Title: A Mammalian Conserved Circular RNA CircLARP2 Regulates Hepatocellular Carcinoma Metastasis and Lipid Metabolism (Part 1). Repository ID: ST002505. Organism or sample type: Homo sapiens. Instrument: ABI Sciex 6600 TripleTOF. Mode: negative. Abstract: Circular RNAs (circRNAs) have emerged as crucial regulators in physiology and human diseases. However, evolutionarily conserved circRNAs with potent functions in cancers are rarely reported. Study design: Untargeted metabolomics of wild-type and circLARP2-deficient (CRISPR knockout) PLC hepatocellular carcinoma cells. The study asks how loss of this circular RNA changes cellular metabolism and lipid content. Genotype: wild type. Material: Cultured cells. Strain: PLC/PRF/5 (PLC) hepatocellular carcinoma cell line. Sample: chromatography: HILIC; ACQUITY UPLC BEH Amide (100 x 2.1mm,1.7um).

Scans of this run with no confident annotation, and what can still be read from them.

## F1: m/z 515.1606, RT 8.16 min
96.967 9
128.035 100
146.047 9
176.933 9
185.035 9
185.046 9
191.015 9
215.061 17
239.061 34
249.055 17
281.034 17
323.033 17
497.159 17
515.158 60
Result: C20H27N4O12-; most likely C20H28N4O12 as [M-H]-. No structure assigned. A better scan would help confirm this.
Peak assignments: 128.035: C5H6NO3-; 146.047: C5H8NO4-; 249.055: C16H9O3-; 515.158: C20H27N4O12- (precursor)
Possible structures for C20H28N4O12 [M-H]- (probability): O=C(O)CCC(NC(=O)C(CCC(=O)O)NC(=O)C(CCC(=O)O)NC(=O)C1CCC(=O)N1)C(=O)O (in silico) (0.10); O=C(O)CCC1NC(=O)C(CCC(=O)O)NC(=O)C(CCC(=O)O)NC(=O)C(CCC(=O)O)NC1=O (in silico) (0.05); other (0.85)

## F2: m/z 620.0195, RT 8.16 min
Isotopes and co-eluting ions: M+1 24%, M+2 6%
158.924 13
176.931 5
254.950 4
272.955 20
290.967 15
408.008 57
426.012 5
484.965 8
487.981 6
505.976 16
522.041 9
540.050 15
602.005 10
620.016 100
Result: C15H21N5O16P3-; most likely C15H22N5O16P3 as [M-H]-. No structure assigned. A better scan would help confirm this.
Peak assignments: 487.981: C10H13N5O12P3- loss of C5H8O4; 522.041: C15H18N5O12P2- loss of H3PO4; 540.050: C15H20N5O13P2- loss of HPO3; 602.005: C15H19N5O15P3- loss of H2O; 620.016: C15H21N5O16P3- (precursor)
Possible structures for C15H22N5O16P3 [M-H]- (probability): ADP-ribose 1"-2" cyclic phosphate, Nc1ncnc2c1ncn2C1OC(COP(=O)(O)OP(=O)(O)OCC2OC3OP(=O)(O)OC3C2O)C(O)C1O (0.28); 2'-phospho-cyclic ADP-ribose, Nc1c2ncn3c2nc[n+]1C1OC(COP(=O)(O)OP(=O)([O-])OCC2OC3C(OP(=O)(O)O)C2O)C(O)C1O (0.09); Nc1ncnc2c1ncn2C1OC(COP(=O)(O)OP(=O)(O)OCC2OCC(O)=C2O)C(O)C1OP(=O)(O)O (0.03); other (0.60)

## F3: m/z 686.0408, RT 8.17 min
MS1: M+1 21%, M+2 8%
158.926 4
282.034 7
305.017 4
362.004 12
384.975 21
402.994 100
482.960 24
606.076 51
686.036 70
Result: C17H27N3O20P3-; most likely C17H28N3O20P3 as [M-H]-. No structure assigned. Likely class: Pyrimidine nucleotides.
Peak assignments: 482.960: C9H14N2O15P3-; 606.076: C17H26N3O17P2- loss of HPO3; 686.036: C17H27N3O20P3- (precursor)
Possible structures for C17H28N3O20P3 [M-H]- (probability): CC(=O)NC1C(OP(=O)(O)OP(=O)(O)OCC2OC(n3ccc(=O)[nH]c3=O)C(O)C2O)OC(CO)C(O)C1OP(=O)(O)O (0.16); CC(=O)NC1C(OP(=O)(O)OP(=O)(O)OP(=O)(O)OCC2OC(n3ccc(=O)[nH]c3=O)C(O)C2O)OC(CO)C(O)C1O (in silico) (0.05); other (0.79)

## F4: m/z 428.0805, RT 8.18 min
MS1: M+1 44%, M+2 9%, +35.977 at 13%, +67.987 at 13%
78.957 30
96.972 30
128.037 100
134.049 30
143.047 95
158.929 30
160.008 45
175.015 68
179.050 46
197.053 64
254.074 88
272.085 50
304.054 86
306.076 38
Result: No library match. Formula: undetermined.

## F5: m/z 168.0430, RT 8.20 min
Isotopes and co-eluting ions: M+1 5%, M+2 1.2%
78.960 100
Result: C4H11NO4P-; most likely C4H12NO4P as [M-H]-. No structure assigned. Likely class: Organic phosphoric acids and derivatives. A better scan would help confirm this.
Peak assignments: 78.960: O3P- loss of C4H11NO
Possible structures for C4H12NO4P [M-H]- (probability): Demanyl phosphate, CN(C)CCOP(=O)(O)O (0.31); 2-(ethylamino)ethyl dihydrogen phosphate, CCNCCOP(=O)(O)O (0.05); other (0.64)

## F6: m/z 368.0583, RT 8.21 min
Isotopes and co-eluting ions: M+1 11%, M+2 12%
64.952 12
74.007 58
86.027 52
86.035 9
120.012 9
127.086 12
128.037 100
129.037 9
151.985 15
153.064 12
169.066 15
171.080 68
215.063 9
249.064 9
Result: [M-H]- of C11H19N3O7S2; best candidate, uncertain: NC(CCC(=O)NC(CSSCC(N)C(=O)O)C(=O)O)C(=O)O. Likely class: Carboxylic acids and derivatives.
Peak assignments: 64.952: HS2-; 74.007: C2H4NS-; 120.012: C3H6NO2S-; 128.037: C5H6NO3-; 169.066: C4H13N2O3S- loss of C7H5NO4S; 249.064: C10H17O3S2- loss of CHN3O4
Possible structures for C11H19N3O7S2 [M-H]- (probability): NC(CCC(=O)NC(CSSCC(N)C(=O)O)C(=O)O)C(=O)O (0.62); gamma-glutamylcystine, NC(CCC(=O)C(SSCC(N)C(=O)O)C(N)C(=O)O)C(=O)O (0.05); other (0.33)

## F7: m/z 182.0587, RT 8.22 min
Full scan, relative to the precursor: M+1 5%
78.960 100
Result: C5H13NO4P-; most likely C5H14NO4P as [M-H]-. No structure assigned. Likely class: Organic phosphoric acids and derivatives.
Peak assignments: 78.960: O3P- loss of C5H13NO
Possible structures for C5H14NO4P [M-H]- (probability): 2-(propylamino)ethyl dihydrogen phosphate, CCCNCCOP(=O)(O)O (in silico) (0.07); Phosphocholine, C[N+](C)(C)CCOP(=O)([O-])O (0.06); other (0.87)

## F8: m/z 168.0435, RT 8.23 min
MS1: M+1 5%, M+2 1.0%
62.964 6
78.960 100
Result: The ion is C4H11NO4P-. Likely class: Organic phosphoric acids and derivatives. Possibly formed in the source.
Peak assignments: 78.960: O3P- loss of C4H11NO

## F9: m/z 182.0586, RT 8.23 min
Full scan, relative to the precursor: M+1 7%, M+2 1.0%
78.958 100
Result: C5H13NO4P-; most likely C5H14NO4P as [M-H]-. No structure assigned. Likely class: Organic phosphoric acids and derivatives.
Peak assignments: 78.958: O3P- loss of C5H13NO
Possible structures for C5H14NO4P [M-H]- (probability): 2-(propylamino)ethyl dihydrogen phosphate, CCCNCCOP(=O)(O)O (in silico) (0.07); Phosphocholine, C[N+](C)(C)CCOP(=O)([O-])O (0.06); other (0.87)

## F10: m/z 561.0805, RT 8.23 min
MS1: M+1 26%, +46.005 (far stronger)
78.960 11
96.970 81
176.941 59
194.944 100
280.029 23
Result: Likely inorganic or metal-containing ion.

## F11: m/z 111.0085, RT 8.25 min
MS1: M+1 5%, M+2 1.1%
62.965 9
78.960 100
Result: C5H3O3-; most likely C5H4O3 as [M-H]-. No structure assigned. Much of the strong signal is not assigned to this ion.

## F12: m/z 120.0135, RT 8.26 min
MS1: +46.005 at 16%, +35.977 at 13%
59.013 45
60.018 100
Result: C3H6NO2S-; most likely C3H7NO2S as [M-H]-. No structure assigned. Much of the strong signal is not assigned to this ion.

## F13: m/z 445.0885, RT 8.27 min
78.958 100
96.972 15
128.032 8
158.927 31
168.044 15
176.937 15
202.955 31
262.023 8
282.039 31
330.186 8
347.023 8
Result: Likely inorganic or metal-containing ion. A better scan would help confirm this.

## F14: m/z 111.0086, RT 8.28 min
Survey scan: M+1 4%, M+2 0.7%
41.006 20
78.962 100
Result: The ion is C5H3O3-. Much of the strong signal is not assigned to this ion.

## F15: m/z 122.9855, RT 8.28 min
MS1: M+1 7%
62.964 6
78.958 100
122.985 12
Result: C2H4O4P-; most likely C2H5O4P as [M-H]-. No structure assigned.
Peak assignments: 78.958: O3P- loss of C2H4O; 122.985: C2H4O4P- (precursor)
Possible structures for C2H5O4P [M-H]- (probability): 1-hydroxyethenylphosphonic acid, C=C(O)P(=O)(O)O (0.18); phosphonoacetaldehyde, O=CCP(=O)(O)O (0.18); oxiran-2-ylphosphonic acid, O=P(O)(O)C1CO1 (0.10); other (0.54)

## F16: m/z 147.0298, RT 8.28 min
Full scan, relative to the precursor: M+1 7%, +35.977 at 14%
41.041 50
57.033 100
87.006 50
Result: The ion is C5H7O5-.
Peak assignments: 41.041: C3H5- loss of C2H2O5; 57.033: C3H5O- loss of C2H2O4

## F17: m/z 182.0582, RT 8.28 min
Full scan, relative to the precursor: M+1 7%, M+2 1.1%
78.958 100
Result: C5H13NO4P-; most likely C5H14NO4P as [M-H]-. No structure assigned. Likely class: Organic phosphoric acids and derivatives.
Peak assignments: 78.958: O3P- loss of C5H13NO
Possible structures for C5H14NO4P [M-H]- (probability): 2-(propylamino)ethyl dihydrogen phosphate, CCCNCCOP(=O)(O)O (in silico) (0.07); Phosphocholine, C[N+](C)(C)CCOP(=O)([O-])O (0.06); other (0.87)

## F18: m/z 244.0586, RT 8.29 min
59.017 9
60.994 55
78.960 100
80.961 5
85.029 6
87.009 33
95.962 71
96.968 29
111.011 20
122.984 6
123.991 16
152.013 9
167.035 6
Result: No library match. Tentative formulas, best first: C6H15NO7P- 0.54. Assuming C6H15NO7P-: main product ions: 152.013 C3H7NO4P-, 122.984 C2H4O4P-, 87.009 C3H3O3-, 85.029 C4H5O2-, 78.960 O3P-, 60.994 CHO3-.

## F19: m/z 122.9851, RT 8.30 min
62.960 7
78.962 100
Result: Best ion formula, uncertain: C2H4O4P-. A better scan would help confirm this. Much of the strong signal is not assigned to this ion.

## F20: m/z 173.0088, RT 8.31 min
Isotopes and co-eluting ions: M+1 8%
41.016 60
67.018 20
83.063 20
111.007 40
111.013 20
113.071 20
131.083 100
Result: The ion is C6H5O6-. Another ion of the same compound would help confirm this. Much of the strong signal is not assigned to this ion.

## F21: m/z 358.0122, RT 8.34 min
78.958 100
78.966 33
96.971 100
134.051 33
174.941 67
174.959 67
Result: Likely inorganic or metal-containing ion.

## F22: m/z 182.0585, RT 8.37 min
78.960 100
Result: C5H13NO4P-; most likely C5H14NO4P as [M-H]-. No structure assigned. Likely class: Organic phosphoric acids and derivatives.
Peak assignments: 78.960: O3P- loss of C5H13NO
Possible structures for C5H14NO4P [M-H]- (probability): 2-(propylamino)ethyl dihydrogen phosphate, CCCNCCOP(=O)(O)O (in silico) (0.07); Phosphocholine, C[N+](C)(C)CCOP(=O)([O-])O (0.06); other (0.87)

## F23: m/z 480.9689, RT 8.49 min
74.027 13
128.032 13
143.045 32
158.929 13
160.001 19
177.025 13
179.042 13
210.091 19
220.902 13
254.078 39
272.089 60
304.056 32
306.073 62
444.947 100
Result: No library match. Formula: undetermined. Neutral losses: 2 H2O to 444.947. Small ions: 143.045 C5H7N2O3-. The spectrum may be mixed.

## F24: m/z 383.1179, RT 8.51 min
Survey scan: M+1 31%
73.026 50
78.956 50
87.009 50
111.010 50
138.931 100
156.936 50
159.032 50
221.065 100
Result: The ion is C14H23O12-. A better scan would help confirm this. Much of the strong signal is not assigned to this ion.

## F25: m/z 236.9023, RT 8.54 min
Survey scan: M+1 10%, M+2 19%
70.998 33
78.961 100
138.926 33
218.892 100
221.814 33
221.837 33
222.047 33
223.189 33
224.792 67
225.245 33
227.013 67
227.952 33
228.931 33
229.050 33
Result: Likely inorganic or metal-containing ion.

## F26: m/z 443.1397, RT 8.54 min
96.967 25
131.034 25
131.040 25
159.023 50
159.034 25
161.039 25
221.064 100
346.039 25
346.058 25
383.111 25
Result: Best ion formula, uncertain: C16H27O14-. Another ion of the same compound would help confirm this. Much of the strong signal is not assigned to this ion.

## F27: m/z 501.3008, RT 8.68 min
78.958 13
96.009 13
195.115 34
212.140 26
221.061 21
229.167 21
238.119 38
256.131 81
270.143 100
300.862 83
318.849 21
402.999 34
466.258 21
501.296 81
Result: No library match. Formula: undetermined. Small ions: 96.009 C4H2NO2-. The spectrum may be mixed.

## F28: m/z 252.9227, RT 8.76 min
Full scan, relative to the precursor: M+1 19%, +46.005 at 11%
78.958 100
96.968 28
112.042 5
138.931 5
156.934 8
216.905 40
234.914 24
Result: Likely inorganic or metal-containing ion.

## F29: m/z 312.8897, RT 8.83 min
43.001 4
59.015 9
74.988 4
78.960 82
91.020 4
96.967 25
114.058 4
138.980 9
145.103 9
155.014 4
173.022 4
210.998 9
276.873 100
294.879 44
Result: Likely inorganic or metal-containing ion. The spectrum may be mixed.
